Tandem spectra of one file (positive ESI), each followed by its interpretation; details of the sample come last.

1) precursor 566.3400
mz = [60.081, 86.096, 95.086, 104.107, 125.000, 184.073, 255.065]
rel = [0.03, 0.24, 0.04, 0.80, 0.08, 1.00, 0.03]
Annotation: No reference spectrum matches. No confident formula. Fragments with one fitting formula: 104.107 C5H14NO+, 86.096 C5H12N+. Possible markers: 104.107 (choline). RT 5.1 min.

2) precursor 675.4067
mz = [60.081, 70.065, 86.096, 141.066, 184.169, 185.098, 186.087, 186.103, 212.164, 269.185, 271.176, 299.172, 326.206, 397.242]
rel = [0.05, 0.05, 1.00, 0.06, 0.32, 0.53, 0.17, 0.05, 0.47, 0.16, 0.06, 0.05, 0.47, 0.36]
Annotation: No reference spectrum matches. No confident formula. Fragments with one fitting formula: 141.066 C6H9N2O2+, 86.096 C5H12N+. RT 4.9 min.

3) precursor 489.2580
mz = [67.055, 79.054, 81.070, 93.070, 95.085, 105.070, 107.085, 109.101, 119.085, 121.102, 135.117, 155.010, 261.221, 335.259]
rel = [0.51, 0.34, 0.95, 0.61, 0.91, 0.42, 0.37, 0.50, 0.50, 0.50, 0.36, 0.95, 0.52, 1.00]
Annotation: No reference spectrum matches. Formula candidates: C22H43NaO8P+ (100% of fragment height). Fragments with one fitting formula: 135.117 C10H15+, 121.102 C9H13+, 119.085 C9H11+, 109.101 C8H13+, 107.085 C8H11+, 105.070 C8H9+, 95.085 C7H11+, 93.070 C7H9+, 81.070 C6H9+, 79.054 C6H7+, 67.055 C5H7+. RT 5.9 min.

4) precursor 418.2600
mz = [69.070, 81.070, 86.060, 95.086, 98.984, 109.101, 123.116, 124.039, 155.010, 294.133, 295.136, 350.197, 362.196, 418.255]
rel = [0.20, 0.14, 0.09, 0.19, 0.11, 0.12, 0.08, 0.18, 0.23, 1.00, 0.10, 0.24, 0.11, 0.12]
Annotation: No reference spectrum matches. No confident formula. Neutral losses: C5H8 to 350.197. Fragments with one fitting formula: 124.039 C6H6NO2+, 123.116 C9H15+, 109.101 C8H13+, 95.086 C7H11+, 86.060 C4H8NO+, 81.070 C6H9+, 69.070 C5H9+. RT 5.8 min.

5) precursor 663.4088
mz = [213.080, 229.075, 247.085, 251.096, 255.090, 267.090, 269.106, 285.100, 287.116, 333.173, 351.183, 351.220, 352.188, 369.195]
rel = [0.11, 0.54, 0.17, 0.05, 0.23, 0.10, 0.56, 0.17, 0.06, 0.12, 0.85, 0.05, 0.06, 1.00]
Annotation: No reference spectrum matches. Formula candidates: C29H65N2O10P2+ (100% of fragment height). RT 5.7 min.

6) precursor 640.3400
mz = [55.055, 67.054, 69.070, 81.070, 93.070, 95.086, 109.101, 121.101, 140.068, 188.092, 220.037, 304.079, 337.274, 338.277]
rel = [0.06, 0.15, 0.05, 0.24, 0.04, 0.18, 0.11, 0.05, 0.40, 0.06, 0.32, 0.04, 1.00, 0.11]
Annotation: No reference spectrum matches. No confident formula. Fragments with one fitting formula: 121.101 C9H13+, 109.101 C8H13+, 95.086 C7H11+, 81.070 C6H9+, 69.070 C5H9+, 67.054 C5H7+, 55.055 C4H7+. RT 5.8 min.

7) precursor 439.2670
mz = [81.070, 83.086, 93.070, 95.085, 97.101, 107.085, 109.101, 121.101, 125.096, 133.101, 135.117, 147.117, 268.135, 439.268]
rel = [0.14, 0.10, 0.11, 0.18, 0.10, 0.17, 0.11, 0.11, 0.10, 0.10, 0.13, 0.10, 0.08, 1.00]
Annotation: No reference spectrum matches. Formula candidates: C24H39O7+ (91% of fragment height); C22H40NaO7+ (95% of fragment height). Fragments with one fitting formula: 147.117 C11H15+, 135.117 C10H15+, 133.101 C10H13+, 125.096 C8H13O+, 121.101 C9H13+, 109.101 C8H13+, 107.085 C8H11+, 97.101 C7H13+, 95.085 C7H11+, 93.070 C7H9+, 83.086 C6H11+, 81.070 C6H9+. RT 5.5 min.

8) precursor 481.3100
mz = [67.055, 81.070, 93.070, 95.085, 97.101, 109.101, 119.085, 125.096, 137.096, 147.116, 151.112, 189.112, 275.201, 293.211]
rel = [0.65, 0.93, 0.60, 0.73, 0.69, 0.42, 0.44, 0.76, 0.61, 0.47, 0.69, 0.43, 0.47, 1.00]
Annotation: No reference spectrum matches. No confident formula. Fragments with one fitting formula: 151.112 C10H15O+, 147.116 C11H15+, 137.096 C9H13O+, 125.096 C8H13O+, 119.085 C9H11+, 109.101 C8H13+, 97.101 C7H13+, 95.085 C7H11+, 93.070 C7H9+, 81.070 C6H9+, 67.055 C5H7+. RT 4.9 min.

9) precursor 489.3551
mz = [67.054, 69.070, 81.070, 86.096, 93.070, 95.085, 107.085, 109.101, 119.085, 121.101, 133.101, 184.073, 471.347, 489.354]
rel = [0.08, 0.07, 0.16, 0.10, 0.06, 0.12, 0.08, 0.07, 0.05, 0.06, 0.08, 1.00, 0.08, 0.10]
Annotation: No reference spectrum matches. Formula candidates: C30H49O5+ (91% of fragment height). Assuming C30H49O5+: main product ions: 471.347 C30H47O4+, 133.101 C10H13+, 121.101 C9H13+, 119.085 C9H11+, 109.101 C8H13+, 107.085 C8H11+, 95.085 C7H11+, 93.070 C7H9+, 81.070 C6H9+, 69.070 C5H9+, 67.054 C5H7+. RT 5.7 min.

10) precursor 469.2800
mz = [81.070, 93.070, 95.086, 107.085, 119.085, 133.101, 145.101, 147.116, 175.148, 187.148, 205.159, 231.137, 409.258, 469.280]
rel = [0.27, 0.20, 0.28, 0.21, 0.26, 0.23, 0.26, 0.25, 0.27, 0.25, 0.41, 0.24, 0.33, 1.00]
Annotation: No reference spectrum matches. No confident formula. Fragments with one fitting formula: 147.116 C11H15+, 145.101 C11H13+, 133.101 C10H13+, 119.085 C9H11+, 107.085 C8H11+, 95.086 C7H11+, 93.070 C7H9+, 81.070 C6H9+. RT 4.7 min.

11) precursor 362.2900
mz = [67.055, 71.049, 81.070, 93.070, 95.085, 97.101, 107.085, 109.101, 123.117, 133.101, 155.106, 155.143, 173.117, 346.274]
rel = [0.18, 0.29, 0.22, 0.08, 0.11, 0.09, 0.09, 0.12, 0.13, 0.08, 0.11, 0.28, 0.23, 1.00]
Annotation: The ion is C19H40NO5+. Likely class: Fatty Acyls. (p = 0.99). RT 5.0 min.
Fragment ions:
- 67.055 = C5H7+
- 71.049 = C4H7O+
- 81.070 = C6H9+
- 93.070 = C7H9+
- 95.085 = C7H11+
- 97.101 = C7H13+
- 107.085 = C8H11+
- 109.101 = C8H13+
- 123.117 = C9H15+
- 133.101 = C10H13+
- 155.106 = C9H15O2+
- 155.143 = C10H19O+
- 173.117 = C9H17O3+

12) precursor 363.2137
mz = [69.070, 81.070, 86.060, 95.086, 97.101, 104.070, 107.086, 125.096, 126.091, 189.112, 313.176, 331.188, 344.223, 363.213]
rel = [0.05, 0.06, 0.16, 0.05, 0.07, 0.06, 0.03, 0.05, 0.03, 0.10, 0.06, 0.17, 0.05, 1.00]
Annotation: Tentative composition C19H32NaO5+. Another ion of the same compound would help confirm this. (p = 0.66). RT 5.8 min.
Fragment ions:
- 69.070 = C5H9+
- 81.070 = C6H9+
- 95.086 = C7H11+
- 97.101 = C7H13+
- 107.086 = C8H11+
- 125.096 = C8H13O+
- 189.112 = C9H17O4+
- 331.188 = C18H28NaO4+
- 363.213 = C19H32NaO5+ (precursor)

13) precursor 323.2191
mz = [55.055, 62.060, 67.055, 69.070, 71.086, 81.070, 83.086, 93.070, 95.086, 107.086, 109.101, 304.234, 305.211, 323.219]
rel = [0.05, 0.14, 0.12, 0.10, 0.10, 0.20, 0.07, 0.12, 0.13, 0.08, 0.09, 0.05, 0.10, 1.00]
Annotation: Tentative composition C17H32NaO4+. Another ion of the same compound would help confirm this. (p = 0.72). RT 6.0 min.
Fragment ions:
- 55.055 = C4H7+
- 67.055 = C5H7+
- 69.070 = C5H9+
- 71.086 = C5H11+
- 81.070 = C6H9+
- 83.086 = C6H11+
- 93.070 = C7H9+
- 95.086 = C7H11+
- 107.086 = C8H11+
- 109.101 = C8H13+
- 323.219 = C17H32NaO4+ (precursor)

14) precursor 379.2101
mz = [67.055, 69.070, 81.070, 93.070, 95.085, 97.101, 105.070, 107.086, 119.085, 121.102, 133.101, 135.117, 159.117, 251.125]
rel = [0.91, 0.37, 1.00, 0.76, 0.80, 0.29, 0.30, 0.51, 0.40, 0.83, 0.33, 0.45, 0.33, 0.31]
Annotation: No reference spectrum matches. No confident formula. Fragments with one fitting formula: 159.117 C12H15+, 135.117 C10H15+, 133.101 C10H13+, 121.102 C9H13+, 119.085 C9H11+, 107.086 C8H11+, 105.070 C8H9+, 97.101 C7H13+, 95.085 C7H11+, 93.070 C7H9+, 81.070 C6H9+, 69.070 C5H9+, 67.055 C5H7+. RT 5.5 min.

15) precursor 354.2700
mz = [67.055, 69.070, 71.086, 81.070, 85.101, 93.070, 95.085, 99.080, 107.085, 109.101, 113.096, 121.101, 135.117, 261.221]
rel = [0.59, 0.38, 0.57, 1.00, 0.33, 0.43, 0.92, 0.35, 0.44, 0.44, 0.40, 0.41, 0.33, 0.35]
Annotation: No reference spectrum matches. No confident formula. Fragments with one fitting formula: 135.117 C10H15+, 121.101 C9H13+, 113.096 C7H13O+, 109.101 C8H13+, 107.085 C8H11+, 99.080 C6H11O+, 95.085 C7H11+, 93.070 C7H9+, 85.101 C6H13+, 81.070 C6H9+, 71.086 C5H11+, 69.070 C5H9+, 67.055 C5H7+. RT 5.2 min.

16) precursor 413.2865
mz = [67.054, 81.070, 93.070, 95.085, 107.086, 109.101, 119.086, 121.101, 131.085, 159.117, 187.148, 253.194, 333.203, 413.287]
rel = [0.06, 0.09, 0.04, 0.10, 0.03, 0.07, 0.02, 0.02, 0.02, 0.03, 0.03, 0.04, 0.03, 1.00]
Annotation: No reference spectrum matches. Formula candidates: C27H41OS+ (91% of fragment height); C21H42NaO6+ (91% of fragment height). Fragments with one fitting formula: 159.117 C12H15+, 131.085 C10H11+, 121.101 C9H13+, 119.086 C9H11+, 109.101 C8H13+, 107.086 C8H11+, 95.085 C7H11+, 93.070 C7H9+, 81.070 C6H9+, 67.054 C5H7+. RT 5.5 min.

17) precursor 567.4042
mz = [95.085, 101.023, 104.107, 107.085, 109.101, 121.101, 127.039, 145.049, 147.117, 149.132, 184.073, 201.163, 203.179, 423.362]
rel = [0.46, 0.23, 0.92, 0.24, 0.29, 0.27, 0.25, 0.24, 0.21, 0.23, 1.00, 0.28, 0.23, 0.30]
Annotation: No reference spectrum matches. No confident formula. Fragments with one fitting formula: 149.132 C11H17+, 147.117 C11H15+, 145.049 C6H9O4+, 127.039 C6H7O3+, 121.101 C9H13+, 109.101 C8H13+, 107.085 C8H11+, 104.107 C5H14NO+, 101.023 C4H5O3+, 95.085 C7H11+. Possible markers: 104.107 (choline). RT 5.3 min.

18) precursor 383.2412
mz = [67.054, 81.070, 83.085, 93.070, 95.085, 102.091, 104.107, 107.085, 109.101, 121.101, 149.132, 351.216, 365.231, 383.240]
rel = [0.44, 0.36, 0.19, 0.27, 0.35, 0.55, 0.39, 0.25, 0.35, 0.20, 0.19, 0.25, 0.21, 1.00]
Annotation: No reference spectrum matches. Formula candidates: C20H32N4NaO2+ (96% of fragment height). Neutral losses: H2O to 365.231, CH4O to 351.216. Fragments with one fitting formula: 149.132 C11H17+, 121.101 C9H13+, 109.101 C8H13+, 107.085 C8H11+, 104.107 C5H14NO+, 102.091 C5H12NO+, 95.085 C7H11+, 93.070 C7H9+, 83.085 C6H11+, 81.070 C6H9+, 67.054 C5H7+. Possible markers: 104.107 (choline). RT 5.5 min.

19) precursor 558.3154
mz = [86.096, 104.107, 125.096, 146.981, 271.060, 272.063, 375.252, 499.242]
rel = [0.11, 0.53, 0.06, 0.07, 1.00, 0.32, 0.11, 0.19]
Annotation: The ion is C26H50NNaO8P+. RT 5.4 min.

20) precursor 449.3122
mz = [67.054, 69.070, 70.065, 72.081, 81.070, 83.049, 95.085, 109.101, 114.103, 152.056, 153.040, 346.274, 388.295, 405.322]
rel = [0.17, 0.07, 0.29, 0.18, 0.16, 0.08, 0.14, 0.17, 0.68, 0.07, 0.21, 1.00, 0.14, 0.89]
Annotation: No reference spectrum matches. Formula candidates: C24H41N4O4+ (94% of fragment height). Neutral losses: CO2 to 405.322. Fragments with one fitting formula: 114.103 C5H12N3+, 109.101 C8H13+, 95.085 C7H11+, 83.049 C5H7O+, 81.070 C6H9+, 72.081 C4H10N+, 70.065 C4H8N+, 69.070 C5H9+, 67.054 C5H7+. Possible markers: 70.065 (proline immonium). RT 5.2 min.

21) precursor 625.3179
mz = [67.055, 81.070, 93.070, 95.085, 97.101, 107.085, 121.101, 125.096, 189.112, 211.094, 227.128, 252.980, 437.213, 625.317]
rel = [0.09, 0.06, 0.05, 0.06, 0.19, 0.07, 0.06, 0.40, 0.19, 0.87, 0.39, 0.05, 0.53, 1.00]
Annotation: Tentative composition C30H50NaO12+. RT 5.6 min.
Fragment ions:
- 67.055 = C5H7+
- 81.070 = C6H9+
- 93.070 = C7H9+
- 95.085 = C7H11+
- 97.101 = C7H13+
- 107.085 = C8H11+
- 121.101 = C9H13+
- 125.096 = C8H13O+
- 189.112 = C9H17O4+
- 211.094 = C9H16NaO4+
- 227.128 = C12H19O4+
- 252.980 = C4H6NaO11+
- 437.213 = C21H34NaO8+
- 625.317 = C30H50NaO12+ (precursor)

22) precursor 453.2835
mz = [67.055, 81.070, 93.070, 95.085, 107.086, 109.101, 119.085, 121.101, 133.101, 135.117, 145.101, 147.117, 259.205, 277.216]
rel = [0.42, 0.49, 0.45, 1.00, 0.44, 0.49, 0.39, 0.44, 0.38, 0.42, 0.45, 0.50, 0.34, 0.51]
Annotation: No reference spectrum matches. Formula candidates: C25H41O7+ (96% of fragment height). Assuming C25H41O7+: peaks explained: 277.216 C18H29O2+, 259.205 C18H27O+, 147.117 C11H15+, 145.101 C11H13+, 135.117 C10H15+, 133.101 C10H13+, 121.101 C9H13+, 119.085 C9H11+, 109.101 C8H13+, 107.086 C8H11+, 95.085 C7H11+, 93.070 C7H9+, 81.070 C6H9+, 67.055 C5H7+. RT 5.4 min.

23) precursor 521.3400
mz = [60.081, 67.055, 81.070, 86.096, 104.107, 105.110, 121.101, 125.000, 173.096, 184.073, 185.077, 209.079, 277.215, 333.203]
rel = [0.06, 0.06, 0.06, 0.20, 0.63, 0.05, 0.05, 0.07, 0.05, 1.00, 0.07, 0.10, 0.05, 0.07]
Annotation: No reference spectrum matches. No confident formula. Fragments with one fitting formula: 104.107 C5H14NO+, 86.096 C5H12N+, 81.070 C6H9+, 67.055 C5H7+, 60.081 C3H10N+. Possible markers: 104.107 (choline). RT 5.3 min.

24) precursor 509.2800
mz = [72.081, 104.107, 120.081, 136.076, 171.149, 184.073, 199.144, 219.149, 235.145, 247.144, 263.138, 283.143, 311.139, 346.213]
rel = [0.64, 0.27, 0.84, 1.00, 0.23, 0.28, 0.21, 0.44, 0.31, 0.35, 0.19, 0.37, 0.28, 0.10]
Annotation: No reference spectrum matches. No confident formula. Fragments with one fitting formula: 171.149 C9H19N2O+, 136.076 C8H10NO+, 120.081 C8H10N+, 104.107 C5H14NO+, 72.081 C4H10N+. Possible markers: 136.076 (tyrosine immonium), 120.081 (phenylalanine immonium), 104.107 (choline). RT 5.0 min.

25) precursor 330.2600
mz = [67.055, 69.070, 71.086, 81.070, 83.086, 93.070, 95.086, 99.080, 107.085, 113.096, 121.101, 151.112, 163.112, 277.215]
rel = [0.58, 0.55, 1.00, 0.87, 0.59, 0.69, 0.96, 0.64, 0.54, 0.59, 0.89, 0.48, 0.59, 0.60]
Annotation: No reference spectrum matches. No confident formula. Fragments with one fitting formula: 121.101 C9H13+, 113.096 C7H13O+, 107.085 C8H11+, 99.080 C6H11O+, 95.086 C7H11+, 93.070 C7H9+, 83.086 C6H11+, 81.070 C6H9+, 71.086 C5H11+, 69.070 C5H9+, 67.055 C5H7+. RT 5.9 min.

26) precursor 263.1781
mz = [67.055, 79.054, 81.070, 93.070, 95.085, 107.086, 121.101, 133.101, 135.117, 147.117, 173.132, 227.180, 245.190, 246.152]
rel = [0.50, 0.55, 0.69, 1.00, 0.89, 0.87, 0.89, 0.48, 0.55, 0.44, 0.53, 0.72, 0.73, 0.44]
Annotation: The ion is C12H27N2O2S+. A better scan would help confirm this. (p = 0.92). RT 4.8 min.
Fragment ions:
- 67.055 = C5H7+
- 79.054 = C6H7+
- 81.070 = C6H9+
- 93.070 = C7H9+
- 95.085 = C7H11+
- 107.086 = C8H11+
- 121.101 = C9H13+
- 133.101 = C10H13+
- 135.117 = C10H15+
- 147.117 = C11H15+
- 246.152 = C12H24NO2S+

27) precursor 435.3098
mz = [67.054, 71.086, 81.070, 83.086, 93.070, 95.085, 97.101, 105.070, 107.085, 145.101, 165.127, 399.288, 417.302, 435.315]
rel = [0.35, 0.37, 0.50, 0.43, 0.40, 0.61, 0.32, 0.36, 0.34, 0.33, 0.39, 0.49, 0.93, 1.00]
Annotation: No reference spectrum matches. No confident formula. Neutral losses: 2 H2O to 399.288. Fragments with one fitting formula: 165.127 C11H17O+, 145.101 C11H13+, 107.085 C8H11+, 105.070 C8H9+, 97.101 C7H13+, 95.085 C7H11+, 93.070 C7H9+, 83.086 C6H11+, 81.070 C6H9+, 71.086 C5H11+, 67.054 C5H7+. RT 5.8 min.

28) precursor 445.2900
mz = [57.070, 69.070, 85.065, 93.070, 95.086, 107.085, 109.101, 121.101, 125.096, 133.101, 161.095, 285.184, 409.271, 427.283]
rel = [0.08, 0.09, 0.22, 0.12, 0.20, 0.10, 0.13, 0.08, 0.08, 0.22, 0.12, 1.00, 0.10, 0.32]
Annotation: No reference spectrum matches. No confident formula. Fragments with one fitting formula: 133.101 C10H13+, 125.096 C8H13O+, 121.101 C9H13+, 109.101 C8H13+, 107.085 C8H11+, 95.086 C7H11+, 93.070 C7H9+, 85.065 C5H9O+, 69.070 C5H9+, 57.070 C4H9+. RT 5.7 min.

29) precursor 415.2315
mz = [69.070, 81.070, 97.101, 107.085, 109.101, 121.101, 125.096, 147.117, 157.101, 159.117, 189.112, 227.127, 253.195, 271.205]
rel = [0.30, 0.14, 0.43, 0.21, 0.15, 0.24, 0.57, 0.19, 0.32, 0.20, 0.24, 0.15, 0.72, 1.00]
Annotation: The ion is C21H35O8+. A better scan would help confirm this. (p = 0.91). RT 5.6 min.
Fragment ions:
- 69.070 = C5H9+
- 81.070 = C6H9+
- 97.101 = C7H13+
- 107.085 = C8H11+
- 109.101 = C8H13+
- 121.101 = C9H13+
- 125.096 = C8H13O+
- 147.117 = C11H15+
- 157.101 = C12H13+
- 159.117 = C12H15+
- 189.112 = C9H17O4+
- 227.127 = C12H19O4+
- 253.195 = C19H25+
- 271.205 = C19H27O+

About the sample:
Source given for the study: C57BL/6N
Mass spectrometer: Q Exactive
This injection: material: control food; time: pre sleep deprivation; method: C18 reverse phase, positive mode, Q Exactive; latitude and longitude as deposited: 42.06 N, 87.67 W; extract: methanol-water (1:1)
Study: ONR Primary - Stool
Accession: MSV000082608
